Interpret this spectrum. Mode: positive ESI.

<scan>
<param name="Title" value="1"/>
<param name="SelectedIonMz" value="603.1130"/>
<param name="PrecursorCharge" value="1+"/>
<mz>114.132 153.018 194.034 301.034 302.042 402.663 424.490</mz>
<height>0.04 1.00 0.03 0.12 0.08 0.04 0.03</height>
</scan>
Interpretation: Candidate ion formulas, none certain: C31H23O13+ 0.59. If right, neutral C31H22O13, [M+H]+. Assuming C31H23O13+: main product ions: 301.034 C15H9O7+, 153.018 C7H5O4+. Elutes at 12.9 min.

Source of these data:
Source: Sorghum bicolor
Mass spectrometer: Orbitrap Fusion
Material: root
Strain: accession PI29
Method: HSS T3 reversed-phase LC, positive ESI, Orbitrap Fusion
Study: Sorghum Root Metabolomics
